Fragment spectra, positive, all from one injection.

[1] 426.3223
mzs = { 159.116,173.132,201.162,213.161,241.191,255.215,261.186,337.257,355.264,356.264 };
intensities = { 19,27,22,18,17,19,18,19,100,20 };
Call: [M+NH4]+ of C24H40O5; probably cholic acid, CC(CCC(=O)O)C1CCC2C3C(O)CC4CC(O)CCC4(C)C3CC(O)C12C or a near isomer. Some main peaks are unassigned, so the spectrum may be mixed. Retention 334 s.

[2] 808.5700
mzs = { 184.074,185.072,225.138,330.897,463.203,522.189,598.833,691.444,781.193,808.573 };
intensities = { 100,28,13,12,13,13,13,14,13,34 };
ann = ["C5H15NO4P+","","","","","","","C35H66NO10P+•","","C42H83NO11P+ (precursor)"]
Call: Ion C42H83NO11P+, likely [M+H]+ of C42H82NO11P; structure open. Likely class: Glycerophospholipids. Estimated probability 0.76. Retention 474 s.
Ranked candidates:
- CCCCCCCCCCCCCCCC(=O)OCC(COP(=O)([O-])OCC[N+](C)(C)C)OC(=O)CCCCCCCC1OOC(CCCCCCCC)O1 as [M+H]+: 0.45
- CCCCCCCCCCCCCCCC(=O)OCC(COP(=O)(O)OCC[N+](C)(C)C)OC(=O)CCCCCCCC1OOOC1CCCCCCCC as [M]+: 0.07
- something else: 0.48

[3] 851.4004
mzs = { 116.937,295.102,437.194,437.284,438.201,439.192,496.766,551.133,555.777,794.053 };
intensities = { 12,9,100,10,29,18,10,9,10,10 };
ann = ["","C11H19O9+","","","","","","C30H24NaO9+","",""]
Call: Ion formula probably C48H60NaO12+. This scan alone may not settle the call. Estimated probability 0.77. Retention 373 s.

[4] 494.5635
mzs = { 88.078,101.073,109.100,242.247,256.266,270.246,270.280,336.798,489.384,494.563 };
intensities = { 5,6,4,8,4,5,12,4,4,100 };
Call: Ion formula probably C34H72N+. This scan alone may not settle the call. Retention 623 s.

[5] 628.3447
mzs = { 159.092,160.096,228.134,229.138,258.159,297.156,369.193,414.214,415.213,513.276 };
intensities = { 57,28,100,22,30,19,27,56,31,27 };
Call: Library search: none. No formula scored well. Retention 240 s.

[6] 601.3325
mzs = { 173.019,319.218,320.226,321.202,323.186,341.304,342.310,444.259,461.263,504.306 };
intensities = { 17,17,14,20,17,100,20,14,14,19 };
ann = ["C3H10O6P+","","","","C18H27O5+","C21H41O3+","","","",""]
Call: A weak lead: LPI 18:0, C27H53O12P, [M+H]+. Estimated probability 0.57. Retention 446 s.

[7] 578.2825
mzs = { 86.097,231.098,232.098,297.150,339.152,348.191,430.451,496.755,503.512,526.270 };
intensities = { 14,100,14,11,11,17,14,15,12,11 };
ann = ["C5H12N+","C9H15N2O5+","C13H14NO3+","C19H21O3+","C11H23N4O8+","C18H26N3O4+","","","",""]
Call: Ion formula probably C27H40N5O9+. This scan alone may not settle the call. Estimated probability 0.75. Retention 188 s.
Ranked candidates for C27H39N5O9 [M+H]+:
- CC(C)CC(NC(=O)C(C)N)C(=O)NC(Cc1ccc(O)cc1)C(=O)N1CCCC1C(=O)NC(CC(=O)O)C(=O)O (in silico): 0.07
- CC(C)CC(NC(=O)C(CC(=O)O)NC(=O)C(N)Cc1ccc(O)cc1)C(=O)NC(C)C(=O)N1CCCC1C(=O)O: 0.03
- something else: 0.90

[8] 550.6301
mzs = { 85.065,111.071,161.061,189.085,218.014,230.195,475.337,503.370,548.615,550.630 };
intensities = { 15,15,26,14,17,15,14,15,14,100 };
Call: Ion formula probably C38H80N+. This scan alone may not settle the call. Some main peaks are unassigned, so the spectrum may be mixed. Retention 575 s.

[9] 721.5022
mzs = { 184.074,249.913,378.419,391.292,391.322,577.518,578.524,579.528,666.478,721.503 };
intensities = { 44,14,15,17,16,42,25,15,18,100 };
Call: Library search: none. Formula candidates: C38H74O10P+ (81% of fragment height). Retention 506 s.

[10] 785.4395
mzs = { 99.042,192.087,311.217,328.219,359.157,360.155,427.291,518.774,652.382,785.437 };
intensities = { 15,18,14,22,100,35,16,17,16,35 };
ann = ["","","","C11H30N5O6+","","","","","","C35H61N8O12+ (precursor)"]
Call: Ion C35H61N8O12+, likely [M+H]+ of C35H60N8O12; structure open. This scan alone may not settle the call. Estimated probability 0.90. Retention 204 s.

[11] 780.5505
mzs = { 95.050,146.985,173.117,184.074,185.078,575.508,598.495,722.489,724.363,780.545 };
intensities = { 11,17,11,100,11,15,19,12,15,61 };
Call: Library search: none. No formula scored well. Fragments with one fitting formula: 95.050 C6H7O+. Retention 528 s.

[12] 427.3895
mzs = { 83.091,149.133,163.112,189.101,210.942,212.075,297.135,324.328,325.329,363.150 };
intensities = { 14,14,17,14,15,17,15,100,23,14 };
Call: Ion formula probably C25H51N2O3+. Some main peaks are unassigned, so the spectrum may be mixed. Retention 445 s.

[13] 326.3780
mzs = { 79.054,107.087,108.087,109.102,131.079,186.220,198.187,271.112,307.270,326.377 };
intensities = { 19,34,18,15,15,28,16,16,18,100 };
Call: Ion formula probably C22H48N+. Some main peaks are unassigned, so the spectrum may be mixed. Retention 484 s.

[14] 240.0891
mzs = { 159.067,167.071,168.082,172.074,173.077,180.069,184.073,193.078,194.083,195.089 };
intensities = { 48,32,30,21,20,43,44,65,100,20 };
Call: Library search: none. No formula scored well. Mass differences fit CH2O2 to 194.083, C2H4O2 to 180.069. Retention 325 s.

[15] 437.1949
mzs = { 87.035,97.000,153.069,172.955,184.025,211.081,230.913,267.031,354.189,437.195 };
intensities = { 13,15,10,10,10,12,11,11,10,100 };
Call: Ion formula probably C24H30NaO6+. This scan alone may not settle the call. Retention 370 s.

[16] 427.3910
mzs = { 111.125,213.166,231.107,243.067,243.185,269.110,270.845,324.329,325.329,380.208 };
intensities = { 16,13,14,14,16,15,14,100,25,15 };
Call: Ion formula probably C25H51N2O3+. This scan alone may not settle the call. Some main peaks are unassigned, so the spectrum may be mixed. Retention 419 s.

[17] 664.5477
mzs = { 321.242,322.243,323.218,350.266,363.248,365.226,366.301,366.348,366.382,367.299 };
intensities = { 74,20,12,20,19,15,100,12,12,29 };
ann = ["C20H33O3+","","","","","","C22H40NO3+","","",""]
Call: Ion formula probably C40H74NO6+. This scan alone may not settle the call. Estimated probability 0.81. Retention 469 s.

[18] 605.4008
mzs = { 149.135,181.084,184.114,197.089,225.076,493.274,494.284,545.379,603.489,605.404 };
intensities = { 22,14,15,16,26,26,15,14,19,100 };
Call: Ion formula probably C33H58NaO8+. This ion alone may not settle the call. Retention 635 s.

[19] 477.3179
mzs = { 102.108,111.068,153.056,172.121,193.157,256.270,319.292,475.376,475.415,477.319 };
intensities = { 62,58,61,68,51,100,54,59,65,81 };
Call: Ion formula probably C26H46NaO6+. This scan alone may not settle the call. Some main peaks are unassigned, so the spectrum may be mixed. Retention 595 s.

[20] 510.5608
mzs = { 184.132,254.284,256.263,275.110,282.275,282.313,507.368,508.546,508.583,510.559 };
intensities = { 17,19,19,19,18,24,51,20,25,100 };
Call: Ion formula probably C34H72NO+. This scan alone may not settle the call. Some main peaks are unassigned, so the spectrum may be mixed. Retention 591 s.

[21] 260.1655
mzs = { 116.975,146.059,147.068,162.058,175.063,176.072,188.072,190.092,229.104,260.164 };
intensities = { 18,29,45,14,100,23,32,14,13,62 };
ann = ["","C9H8NO+ (loss of C7H14O)","C9H9NO+•","","C10H9NO2+•","","","","","C16H22NO2+ (precursor)"]
Call: [M+H]+ of C16H21NO2; probably 2-heptyl-3-hydroxy-4(1H)-Quinolone, CCCCCCCc1nc2ccccc2c(O)c1O or a near isomer. Likely class: Quinolines and derivatives. Estimated probability 0.74. Retention 609 s.
Ranked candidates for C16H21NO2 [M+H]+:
- 2-heptyl-3-hydroxy-4(1H)-Quinolone, CCCCCCCc1nc2ccccc2c(O)c1O: 0.43
- something else: 0.57

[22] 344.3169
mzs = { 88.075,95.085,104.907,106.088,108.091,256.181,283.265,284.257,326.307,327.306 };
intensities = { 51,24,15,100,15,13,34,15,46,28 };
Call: Ion C20H42NO3+, likely [M+H]+ of C20H41NO3; structure open. Some main peaks are unassigned, so the spectrum may be mixed. Retention 467 s.

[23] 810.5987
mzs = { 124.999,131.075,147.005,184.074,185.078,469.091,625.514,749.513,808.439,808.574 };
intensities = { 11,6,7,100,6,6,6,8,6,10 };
ann = ["C2H6O4P+","","CH8O6P+","C5H15NO4P+","","","","","",""]
Call: Ion C46H85NO8P+, likely [M+H]+ of C46H84NO8P; structure open. Likely class: Glycerophospholipids. Estimated probability 0.82. Retention 629 s.

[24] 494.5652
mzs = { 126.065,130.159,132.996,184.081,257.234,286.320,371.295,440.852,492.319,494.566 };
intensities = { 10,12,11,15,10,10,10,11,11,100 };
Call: Ion formula probably C34H72N+. Retention 529 s.

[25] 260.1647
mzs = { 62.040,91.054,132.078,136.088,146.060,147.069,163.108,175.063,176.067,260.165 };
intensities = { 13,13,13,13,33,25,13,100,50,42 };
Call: [M+H]+ of C16H21NO2; probably 2-heptyl-3-hydroxy-4(1H)-Quinolone, CCCCCCCc1nc2ccccc2c(O)c1O or a near isomer. Retention 578 s.

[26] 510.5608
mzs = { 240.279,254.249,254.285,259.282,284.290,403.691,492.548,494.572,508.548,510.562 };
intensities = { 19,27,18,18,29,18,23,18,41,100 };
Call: Ion formula probably C34H72NO+. Some main peaks are unassigned, so the spectrum may be mixed. Retention 626 s.

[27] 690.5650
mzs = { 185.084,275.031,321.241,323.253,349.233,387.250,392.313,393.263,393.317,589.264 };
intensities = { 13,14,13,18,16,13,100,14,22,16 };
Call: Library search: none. No formula scored well. Retention 482 s.

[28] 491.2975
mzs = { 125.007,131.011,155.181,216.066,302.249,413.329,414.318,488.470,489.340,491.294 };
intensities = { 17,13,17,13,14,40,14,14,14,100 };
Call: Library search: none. No formula scored well. Retention 497 s.

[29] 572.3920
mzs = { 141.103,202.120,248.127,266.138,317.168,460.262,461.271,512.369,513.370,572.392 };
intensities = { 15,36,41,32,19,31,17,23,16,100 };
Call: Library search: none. No formula scored well. Mass differences fit C2H4O2 to 512.369. Retention 607 s.

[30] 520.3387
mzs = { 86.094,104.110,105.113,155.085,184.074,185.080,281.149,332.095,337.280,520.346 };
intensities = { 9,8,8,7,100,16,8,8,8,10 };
ann = ["","","","C12H11+","C5H15NO4P+","","C12H26O5P+","","",""]
Call: Ion C26H51NO7P+, likely [M+H]+ of C26H50NO7P; structure open. Likely class: Glycerophospholipids. Estimated probability 0.74. Retention 390 s.

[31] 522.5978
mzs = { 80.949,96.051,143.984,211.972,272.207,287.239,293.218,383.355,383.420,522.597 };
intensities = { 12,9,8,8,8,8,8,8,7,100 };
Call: Ion formula probably C36H76N+. Retention 509 s.

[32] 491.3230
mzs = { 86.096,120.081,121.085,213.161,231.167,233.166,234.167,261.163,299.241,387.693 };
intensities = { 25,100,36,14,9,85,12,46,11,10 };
ann = ["C5H12N+","C8H10N+","","","","C14H21N2O+","","C20H21+","",""]
Call: Ion formula probably C26H43N4O5+. Estimated probability 0.81. Retention 258 s.
Ranked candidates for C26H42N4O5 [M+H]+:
- CCC(C)C(NC(=O)C(NC(=O)C(CC(C)C)NC(=O)C(N)Cc1ccccc1)C(C)C)C(=O)O: 0.13
- CC(C)CC(NC(=O)C(N)Cc1ccccc1)C(=O)NC(CC(C)C)C(=O)NC(C(=O)O)C(C)C: 0.04
- something else: 0.83

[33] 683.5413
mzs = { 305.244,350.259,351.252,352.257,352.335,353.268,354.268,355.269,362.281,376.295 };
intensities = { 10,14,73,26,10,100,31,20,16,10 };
ann = ["C18H34NaO2+","","","","","","","","",""]
Call: Composition C38H76NaO8+; not identified further. This scan alone may not settle the call. Estimated probability 0.91. Retention 513 s.

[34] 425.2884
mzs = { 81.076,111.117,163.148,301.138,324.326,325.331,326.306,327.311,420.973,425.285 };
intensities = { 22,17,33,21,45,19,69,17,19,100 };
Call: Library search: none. No formula scored well. Fragments with one fitting formula: 163.148 C12H19+, 111.117 C8H15+. Retention 525 s.

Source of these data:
Organism: Pseudomonas aeruginosa
MS platform: maXis
Run details: strain: PACF08; treatment: bicarbonate
Study: Bicarbonate and Pseudomonas 3D
Keywords: 3D Microbial culture
Accession: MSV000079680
